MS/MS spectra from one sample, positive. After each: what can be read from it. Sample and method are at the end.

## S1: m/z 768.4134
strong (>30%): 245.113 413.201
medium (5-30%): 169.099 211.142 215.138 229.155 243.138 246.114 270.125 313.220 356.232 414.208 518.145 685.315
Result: Tentative composition C35H58N7O12+. A better scan would help confirm this. RT 3.2 min.
Peaks: 169.099 C8H13N2O2+ | 211.142 C6H19N4O4+ | 229.155 C11H21N2O3+ | 270.125 C15H16N3O2+ | 313.220 C10H29N6O5+ | 518.145 C17H24N7O12+

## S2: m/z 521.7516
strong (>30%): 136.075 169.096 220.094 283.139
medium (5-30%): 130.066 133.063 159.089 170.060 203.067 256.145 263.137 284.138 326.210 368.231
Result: By mass alone: 130.066 C9H8N+. Possible markers: 130.066 (indole methylene). RT 3.2 min.

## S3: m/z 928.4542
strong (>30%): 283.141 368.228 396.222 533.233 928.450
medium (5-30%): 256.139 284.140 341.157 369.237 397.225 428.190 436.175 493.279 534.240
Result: Tentative composition C42H62N11O13+. RT 3.2 min.
Peaks: 284.140 C16H18N3O2+ | 928.450 precursor

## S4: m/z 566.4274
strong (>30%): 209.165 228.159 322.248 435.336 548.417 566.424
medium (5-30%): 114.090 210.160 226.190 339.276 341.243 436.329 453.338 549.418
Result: Tentatively O=C1CCCCCNC(=O)CCCCCNC(=O)CCCCCNC(=O)CCCCCNC(=O)CCCCCN1 (C30H55N5O5, [M+H]+). RT 3.3 min.
Peaks: 209.165 C12H21N2O+ | 210.160 C11H20N3O+ | 228.159 C12H22NO3+ | 339.276 C18H35N4O2+ | 341.243 C18H33N2O4+ | 436.329 C23H42N5O3+ (C7H14O2 lost) | 548.417 C30H54N5O4+ (H2O lost) | 566.424 precursor
Chance of each structure for C30H55N5O5 [M+H]+: O=C1CCCCCNC(=O)CCCCCNC(=O)CCCCCNC(=O)CCCCCNC(=O)CCCCCN1 (0.55) | something else (0.45)

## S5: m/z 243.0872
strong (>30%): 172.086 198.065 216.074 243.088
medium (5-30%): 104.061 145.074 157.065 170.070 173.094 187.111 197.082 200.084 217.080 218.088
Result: Ion formula C12H11N4O2+; adduct and structure open. A better scan would help confirm this. RT 3.3 min.

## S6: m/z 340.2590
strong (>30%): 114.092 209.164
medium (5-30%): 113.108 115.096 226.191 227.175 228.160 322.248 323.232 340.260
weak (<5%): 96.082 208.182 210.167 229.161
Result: Tentatively O=C1CCCCCNC(=O)CCCCCNC(=O)CCCCCN1 (C18H33N3O3, [M+H]+). RT 3.4 min.
Peaks: 113.108 C6H13N2+ | 114.092 C6H12NO+ | 209.164 C12H21N2O+ (C6H13NO2 lost) | 226.191 C12H24N3O+ (C6H10O2 lost) | 227.175 C12H23N2O2+ (C6H11NO lost) | 228.160 C12H22NO3+ (C6H12N2 lost) | 322.248 C18H32N3O2+ (H2O lost) | 323.232 C18H31N2O3+ (NH3 lost) | 340.260 precursor
Chance of each structure: O=C1CCCCCNC(=O)CCCCCNC(=O)CCCCCN1 as [M+H]+ (0.69) | 6-[6-(6-aminohexanoylamino)hexanoylamino]hexanoic acid, NCCCCCC(=O)NCCCCCC(=O)NCCCCCC(=O)O as [M+H-H2O]+ (0.05) | something else (0.26)

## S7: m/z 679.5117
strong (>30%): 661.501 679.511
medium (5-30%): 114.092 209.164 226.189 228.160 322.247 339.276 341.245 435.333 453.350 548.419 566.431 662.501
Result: Tentative composition C36H67N6O6+. RT 3.4 min.
Peaks: 114.092 C6H12NO+ | 209.164 C12H21N2O+ | 228.160 C12H22NO3+ | 339.276 C18H35N4O2+ | 661.501 C36H65N6O5+ (H2O lost) | 679.511 precursor

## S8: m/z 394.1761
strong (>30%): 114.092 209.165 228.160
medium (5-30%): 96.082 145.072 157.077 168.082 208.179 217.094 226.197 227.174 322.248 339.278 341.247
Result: By mass alone: 96.082 C6H10N+. RT 3.5 min.

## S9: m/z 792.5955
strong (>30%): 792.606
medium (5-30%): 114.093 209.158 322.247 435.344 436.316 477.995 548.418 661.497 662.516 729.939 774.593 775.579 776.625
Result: Precursor loses H2O to 774.593. By mass alone: 114.093 C6H12NO+. RT 3.6 min.

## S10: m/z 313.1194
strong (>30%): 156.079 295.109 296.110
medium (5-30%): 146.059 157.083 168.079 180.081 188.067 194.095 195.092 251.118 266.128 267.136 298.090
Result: Precursor loses H2O to 295.109. RT 3.7 min.

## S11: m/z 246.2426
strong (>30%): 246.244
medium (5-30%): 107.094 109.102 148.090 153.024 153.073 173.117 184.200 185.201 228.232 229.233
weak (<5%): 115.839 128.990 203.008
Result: Tentative composition C14H32NO2+. RT 4.3 min.

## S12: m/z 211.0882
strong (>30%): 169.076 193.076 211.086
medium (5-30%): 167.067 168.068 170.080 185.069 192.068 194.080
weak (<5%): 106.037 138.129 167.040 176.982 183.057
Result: [M+H]+ of C13H10N2O, probably 1-acetyl beta carboline, CC(=O)c1nccc2c1[nH]c1ccccc12. RT 4.5 min.
Peaks: 169.076 C11H9N2+ (C2H2O lost) | 193.076 C13H9N2+ (H2O lost) | 211.086 precursor
Chance of each structure for C13H10N2O [M+H]+: 1-acetyl beta carboline, CC(=O)c1nccc2c1[nH]c1ccccc12 (0.71) | 1-(9H-pyrido[3,4-b]indol-4-yl)ethanone, CC(=O)c1cncc2[nH]c3ccccc3c12 (0.05) | something else (0.24)

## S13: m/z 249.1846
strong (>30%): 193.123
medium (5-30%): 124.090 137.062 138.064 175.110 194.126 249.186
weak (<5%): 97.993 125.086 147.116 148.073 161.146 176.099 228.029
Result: Tentatively 3',5'-Bis(tert-butyl)-4'-hydroxyacetophenone, CC(=O)c1cc(C(C)(C)C)c(O)c(C(C)(C)C)c1 (C16H24O2, [M+H]+). A better scan would help confirm this. RT 6.1 min.
Peaks: 193.123 C12H17O2+ (C4H8 lost) | 249.186 precursor
Chance of each structure for C16H24O2 [M+H]+: 3',5'-Bis(tert-butyl)-4'-hydroxyacetophenone, CC(=O)c1cc(C(C)(C)C)c(O)c(C(C)(C)C)c1 (0.62) | something else (0.38)

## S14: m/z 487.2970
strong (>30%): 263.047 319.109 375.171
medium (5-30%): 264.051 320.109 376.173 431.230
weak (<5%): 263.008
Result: Tentatively CC(C)(C)c1cc2c(c(C(C)(C)C)c1)OP(=O)(O)Oc1c(cc(C(C)(C)C)cc1C(C)(C)C)C2 (C29H43O4P, [M+H]+). Class: Organic phosphoric acids and derivatives. RT 6.9 min.
Peaks: 263.047 C13H12O4P+ | 319.109 C17H20O4P+ (C12H24 lost) | 375.171 C21H28O4P+ (C8H16 lost)
Chance of each structure for C29H43O4P [M+H]+: CC(C)(C)c1cc2c(c(C(C)(C)C)c1)OP(=O)(O)Oc1c(cc(C(C)(C)C)cc1C(C)(C)C)C2 (0.57) | something else (0.43)

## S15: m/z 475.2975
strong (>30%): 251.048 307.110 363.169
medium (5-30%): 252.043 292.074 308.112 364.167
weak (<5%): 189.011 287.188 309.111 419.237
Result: Ion C28H44O4P+, likely [M+H]+ of C28H43O4P; structure open. Class: Organic phosphoric acids and derivatives. RT 7.2 min.
Peaks: 307.110 C16H20O4P+ (C12H24 lost)
Chance of each structure for C28H43O4P [M+H]+: bis(2,4-ditert-butylphenyl) hydrogen phosphate, CC(C)(C)c1ccc(OP(=O)(O)Oc2ccc(C(C)(C)C)cc2C(C)(C)C)c(C(C)(C)C)c1 (0.30) | bis(2,6-ditert-butylphenyl) hydrogen phosphate, CC(C)(C)c1cccc(C(C)(C)C)c1OP(=O)(O)Oc1c(C(C)(C)C)cccc1C(C)(C)C (0.07) | CC(C)(C)CC(C)(C)c1ccc(OP(=O)(O)Oc2ccc(C(C)(C)CC(C)(C)C)cc2)cc1 (0.04) | bis(3,5-ditert-butylphenyl) hydrogen phosphate, CC(C)(C)c1cc(OP(=O)(O)Oc2cc(C(C)(C)C)cc(C(C)(C)C)c2)cc(C(C)(C)C)c1 (0.03) | something else (0.56)

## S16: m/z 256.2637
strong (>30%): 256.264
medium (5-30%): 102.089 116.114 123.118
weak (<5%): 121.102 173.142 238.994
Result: Tentative composition C16H34NO+. A better scan would help confirm this. RT 7.2 min.

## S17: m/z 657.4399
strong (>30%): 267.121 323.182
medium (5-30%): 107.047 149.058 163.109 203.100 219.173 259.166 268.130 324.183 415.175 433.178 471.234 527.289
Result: Tentatively CC(C)(C)c1cc(CCC(=O)OCC(CO)(CO)COC(=O)CCc2cc(C(C)(C)C)c(O)c(C(C)(C)C)c2)cc(C(C)(C)C)c1O (C39H60O8, [M+H]+). Class: Benzene and substituted derivatives. A better scan would help confirm this. RT 7.5 min.
Peaks: 267.121 C14H19O5+ | 323.182 C25H23+ | 415.175 C23H27O7+
Chance of each structure for C39H60O8 [M+H]+: CC(C)(C)c1cc(CCC(=O)OCC(CO)(CO)COC(=O)CCc2cc(C(C)(C)C)c(O)c(C(C)(C)C)c2)cc(C(C)(C)C)c1O (0.56) | CC(C)(C)c1cc(CCC(=O)OCC(C)(COC(=O)CCc2cc(C(C)(C)C)c(O)c(C(C)(C)C)c2)C(O)O)cc(C(C)(C)C)c1O (0.05) | something else (0.39)

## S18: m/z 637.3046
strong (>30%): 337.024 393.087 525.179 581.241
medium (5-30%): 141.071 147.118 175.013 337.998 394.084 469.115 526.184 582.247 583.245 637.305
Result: Tentative composition C33H51O8P2+. RT 7.5 min.
Peaks: 141.071 C11H9+ | 147.118 C11H15+ | 393.087 C15H23O8P2+ | 469.115 C21H27O8P2+ (C12H24 lost) | 525.179 C25H35O8P2+ (C8H16 lost) | 581.241 C29H43O8P2+ (C4H8 lost) | 637.305 precursor
Chance of each structure for C33H50O8P2 [M+H]+: CC(C)(C)c1ccc(OP2(=O)OCC3(CO2)COP(=O)(Oc2ccc(C(C)(C)C)cc2C(C)(C)C)OC3)c(C(C)(C)C)c1 (0.47) | something else (0.53)

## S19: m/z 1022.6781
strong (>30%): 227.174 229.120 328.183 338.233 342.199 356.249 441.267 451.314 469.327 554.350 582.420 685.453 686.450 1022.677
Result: Likely Surfactin B, CC(C)CCCCCCCCC1CC(=O)NC(CCC(=O)O)C(=O)NC(CC(C)C)C(=O)NC(CC(C)C)C(=O)NC(C(C)C)C(=O)NC(CC(=O)O)C(=O)NC(CC(C)C)C(=O)NC(CC(C)C)C(=O)O1 or a close isomer (C52H91N7O13, [M+H]+). Class: Peptidomimetics. A better scan would help confirm this. RT 7.6 min.
Chance of each structure for C52H91N7O13 [M+H]+: Surfactin B, CC(C)CCCCCCCCC1CC(=O)NC(CCC(=O)O)C(=O)NC(CC(C)C)C(=O)NC(CC(C)C)C(=O)NC(C(C)C)C(=O)NC(CC(=O)O)C(=O)NC(CC(C)C)C(=O)NC(CC(C)C)C(=O)O1 (0.22) | Surfactin, CCCCCCCCCCCC1CC(=O)NC(CCC(=O)O)C(=O)NC(CC(C)C)C(=O)NC(CC(C)C)C(=O)NC(C(C)C)C(=O)NC(CC(=O)O)C(=O)NC(CC(C)C)C(=O)NC(CC(C)C)C(=O)O1 (0.13) | CCC(C)C1NC(=O)C(CC(C)C)NC(=O)C(CC(=O)O)NC(=O)C(C(C)C)NC(=O)C(CC(C)C)NC(=O)C(CC(C)C)NC(=O)C(CCC(=O)O)NC(=O)CC(CCCCCCCCC(C)C)OC1=O (0.09) | CCC(C)CCCCCCCC1CC(=O)NC(CCC(=O)O)C(=O)NC(CC(C)C)C(=O)NC(CC(C)C)C(=O)NC(C(C)C)C(=O)NC(CC(=O)O)C(=O)NC(CC(C)C)C(=O)NC(CC(C)C)C(=O)O1 (0.04) | CC(C)CCCCCCCCCC1CC(=O)NC(CC(=O)O)C(=O)NC(CC(C)C)C(=O)NC(CC(C)C)C(=O)NC(C(C)C)C(=O)NC(C(C)C)C(=O)NC(CCC(=O)O)C(=O)NC(CC(C)C)C(=O)O1 (0.03) | something else (0.49)

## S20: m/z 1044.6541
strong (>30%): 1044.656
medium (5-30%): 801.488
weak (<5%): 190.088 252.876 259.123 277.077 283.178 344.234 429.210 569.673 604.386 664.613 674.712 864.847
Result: Likely Surfactin B, CC(C)CCCCCCCCC1CC(=O)NC(CCC(=O)O)C(=O)NC(CC(C)C)C(=O)NC(CC(C)C)C(=O)NC(C(C)C)C(=O)NC(CC(=O)O)C(=O)NC(CC(C)C)C(=O)NC(CC(C)C)C(=O)O1 or a close isomer (C52H91N7O13, [M+Na]+). A better scan would help confirm this. RT 7.6 min.
Peaks: 190.088 C11H12NO2+ | 1044.656 precursor
Chance of each structure for C52H91N7O13 [M+Na]+: Surfactin B, CC(C)CCCCCCCCC1CC(=O)NC(CCC(=O)O)C(=O)NC(CC(C)C)C(=O)NC(CC(C)C)C(=O)NC(C(C)C)C(=O)NC(CC(=O)O)C(=O)NC(CC(C)C)C(=O)NC(CC(C)C)C(=O)O1 (0.42) | Surfactin, CCCCCCCCCCCC1CC(=O)NC(CCC(=O)O)C(=O)NC(CC(C)C)C(=O)NC(CC(C)C)C(=O)NC(C(C)C)C(=O)NC(CC(=O)O)C(=O)NC(CC(C)C)C(=O)NC(CC(C)C)C(=O)O1 (0.04) | something else (0.54)

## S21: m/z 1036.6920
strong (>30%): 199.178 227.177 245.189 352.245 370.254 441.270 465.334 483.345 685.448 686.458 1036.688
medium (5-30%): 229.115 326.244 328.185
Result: Ion C53H94N7O13+, likely [M+H]+ of C53H93N7O13; structure open. RT 7.8 min.
Peaks: 227.177 C12H23N2O2+ | 229.115 C5H17N4O6+ | 326.244 C17H32N3O3+ | 1036.688 precursor
Chance of each structure for C53H93N7O13 [M+H]+: Surfactin C, CC(C)CCCCCCCCCC1CC(O)=NC(CCC(=O)O)C(O)=NC(CC(C)C)C(O)=NC(CC(C)C)C(O)=NC(C(C)C)C(O)=NC(CC(=O)O)C(O)=NC(CC(C)C)C(O)=NC(CC(C)C)C(=O)O1 (0.11) | CCCCCCCCCCCCC1CC(=O)NC(CCC(=O)O)C(=O)NC(CC(C)C)C(=O)NC(CC(C)C)C(=O)NC(C(C)C)C(=O)NC(CC(=O)O)C(=O)NC(CC(C)C)C(=O)NC(CC(C)C)C(=O)O1 (0.11) | CCC(C)CCCCCCCCC1CC(O)=NC(CCC(=O)O)C(O)=NC(CC(C)C)C(O)=NC(CC(C)C)C(O)=NC(C(C)C)C(O)=NC(CC(=O)O)C(O)=NC(CC(C)C)C(O)=NC(CC(C)C)C(=O)O1 (0.06) | CC(C)CCCCCCCCCCC1OC(=O)C(CC(C)C)NC(=O)C(CC(C)C)NC(=O)C(CC(=O)O)NC(=O)C(C(C)C)NC(=O)C(CC(C)C)NC(=O)C(CC(C)C)NC(=O)C(CCC(=O)O)NC1=O (0.04) | something else (0.68)

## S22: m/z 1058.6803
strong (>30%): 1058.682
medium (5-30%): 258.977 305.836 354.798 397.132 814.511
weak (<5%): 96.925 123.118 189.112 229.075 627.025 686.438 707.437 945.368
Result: Ion C53H93N7NaO13+, likely [M+Na]+ of C53H93N7O13; structure open. Class: Peptidomimetics. A better scan would help confirm this. RT 7.8 min.
Peaks: 123.118 C9H15+ | 1058.682 precursor
Chance of each structure for C53H93N7O13 [M+Na]+: Surfactin C, CC(C)CCCCCCCCCC1CC(O)=NC(CCC(=O)O)C(O)=NC(CC(C)C)C(O)=NC(CC(C)C)C(O)=NC(C(C)C)C(O)=NC(CC(=O)O)C(O)=NC(CC(C)C)C(O)=NC(CC(C)C)C(=O)O1 (0.04) | CCCCCCCCCCCCC1CC(=O)NC(CCC(=O)O)C(=O)NC(CC(C)C)C(=O)NC(CC(C)C)C(=O)NC(C(C)C)C(=O)NC(CC(=O)O)C(=O)NC(CC(C)C)C(=O)NC(CC(C)C)C(=O)O1 (0.03) | CCC(C)CCCCCCCCC1CC(O)=NC(CCC(=O)O)C(O)=NC(CC(C)C)C(O)=NC(CC(C)C)C(O)=NC(C(C)C)C(O)=NC(CC(=O)O)C(O)=NC(CC(C)C)C(O)=NC(CC(C)C)C(=O)O1 (0.03) | CCC(C)CCCCCCCCC1CC(=O)NC(CCC(=O)O)C(=O)NC(CC(C)C)C(=O)NC(CC(C)C)C(=O)NC(C(C)C)C(=O)NC(CC(=O)O)C(=O)NC(CC(C)C)C(=O)NC(C(C)CC)C(=O)O1 (0.03) | something else (0.87)

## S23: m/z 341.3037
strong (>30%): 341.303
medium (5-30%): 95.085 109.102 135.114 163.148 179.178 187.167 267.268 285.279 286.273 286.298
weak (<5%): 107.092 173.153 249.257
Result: Tentative composition C21H41O3+. RT 7.9 min.
Peaks: 95.085 C7H11+ | 109.102 C8H13+ | 163.148 C12H19+ (C9H22O3 lost) | 173.153 C10H21O2+ (C11H20O lost) | 179.178 C13H23+ (C8H18O3 lost) | 249.257 C18H33+ (C3H8O3 lost) | 267.268 C18H35O+ (C3H6O2 lost) | 285.279 C18H37O2+ (C3H4O lost) | 341.303 precursor

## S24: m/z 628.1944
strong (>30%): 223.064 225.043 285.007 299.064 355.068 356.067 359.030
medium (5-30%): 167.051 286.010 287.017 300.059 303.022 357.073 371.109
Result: Likely siloxane background ion. RT 8.2 min.

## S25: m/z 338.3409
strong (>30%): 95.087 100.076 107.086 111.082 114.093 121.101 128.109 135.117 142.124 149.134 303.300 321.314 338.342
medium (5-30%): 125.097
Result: Tentatively the lipid FA 22:1 amide (C22H43NO, [M+H]+). RT 8.4 min.
Peaks: 95.087 C7H11+ | 100.076 C5H10NO+ | 107.086 C8H11+ | 111.082 C7H11O+ | 121.101 C9H13+ | 125.097 C8H13O+ | 135.117 C10H15+ | 142.124 C8H16NO+ (C14H28 lost) | 149.134 C11H17+ (C11H27NO lost) | 321.314 C22H41O+ (NH3 lost) | 338.342 precursor

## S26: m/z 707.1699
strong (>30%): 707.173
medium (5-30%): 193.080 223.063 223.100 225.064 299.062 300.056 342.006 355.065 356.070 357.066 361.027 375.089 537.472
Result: Likely siloxane background ion. A better scan would help confirm this. RT 8.7 min.

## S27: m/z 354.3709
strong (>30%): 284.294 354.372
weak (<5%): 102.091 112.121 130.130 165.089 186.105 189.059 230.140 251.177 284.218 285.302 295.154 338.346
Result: Ion C23H48NO+, likely [M+H]+ of C23H47NO; structure open. RT 8.7 min.
Peaks: 102.091 C5H12NO+ | 284.294 C18H38NO+ (C5H10 lost) | 354.372 precursor

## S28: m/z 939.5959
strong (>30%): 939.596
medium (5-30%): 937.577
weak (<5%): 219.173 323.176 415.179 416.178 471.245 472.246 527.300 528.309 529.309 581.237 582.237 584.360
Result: Tentative composition C56H84NaO10+. This ion alone may not settle the call. RT 8.7 min.
Peaks: 415.179 C23H27O7+ | 529.309 C36H42NaO2+ | 939.596 precursor

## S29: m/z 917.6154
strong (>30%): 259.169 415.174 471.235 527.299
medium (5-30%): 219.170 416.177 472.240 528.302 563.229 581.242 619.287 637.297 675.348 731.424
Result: [M+H]+ of C56H84O10, probably CC(C)(C)c1cc(CCC(=O)OCC(CO)(COC(=O)CCc2cc(C(C)(C)C)c(O)c(C(C)(C)C)c2)COC(=O)CCc2cc(C(C)(C)C)c(O)c(C(C)(C)C)c2)cc(C(C)(C)C)c1O. RT 8.7 min.
Peaks: 259.169 C17H23O2+ | 415.174 C23H27O7+ | 527.299 C31H43O7+ | 563.229 C32H35O9+ | 581.242 C32H37O10+ | 619.287 C36H43O9+ | 637.297 C36H45O10+
Chance of each structure for C56H84O10 [M+H]+: CC(C)(C)c1cc(CCC(=O)OCC(CO)(COC(=O)CCc2cc(C(C)(C)C)c(O)c(C(C)(C)C)c2)COC(=O)CCc2cc(C(C)(C)C)c(O)c(C(C)(C)C)c2)cc(C(C)(C)C)c1O (0.72) | something else (0.28)

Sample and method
Organism or sample type: Bacillus subtilis
Mass spectrometer: maXis
Genotype: morphotype ML
Strain: EA-CB0015
Study: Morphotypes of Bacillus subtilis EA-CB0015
Tags: Bacillus subtilis, Morphotype B. subtilis
